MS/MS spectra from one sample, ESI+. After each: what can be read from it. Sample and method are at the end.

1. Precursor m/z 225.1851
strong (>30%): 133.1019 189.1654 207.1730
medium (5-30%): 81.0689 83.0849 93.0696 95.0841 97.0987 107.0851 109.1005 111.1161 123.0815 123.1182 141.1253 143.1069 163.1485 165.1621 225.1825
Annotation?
Composition C14H25O2+; not identified further. This ion alone may not settle the call. Elutes at 6.1 min.

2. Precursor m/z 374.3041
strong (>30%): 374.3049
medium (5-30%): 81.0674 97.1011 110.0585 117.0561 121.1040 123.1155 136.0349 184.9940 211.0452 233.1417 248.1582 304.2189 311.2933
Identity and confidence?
Ion formula probably C24H40NO2+. This scan alone may not settle the call. Elutes at 8.1 min.

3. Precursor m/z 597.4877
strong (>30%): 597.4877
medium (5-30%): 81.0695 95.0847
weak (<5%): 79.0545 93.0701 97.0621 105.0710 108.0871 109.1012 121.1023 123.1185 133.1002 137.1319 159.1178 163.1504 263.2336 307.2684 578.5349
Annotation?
Composition C39H65O4+; not identified further. Elutes at 9.7 min.

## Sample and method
Source: Homo sapiens
MS platform: maXis
Study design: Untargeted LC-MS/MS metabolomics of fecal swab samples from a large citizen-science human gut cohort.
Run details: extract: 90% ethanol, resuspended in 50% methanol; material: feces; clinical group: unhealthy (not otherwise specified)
Project: AmericanGut3K dataset
Repository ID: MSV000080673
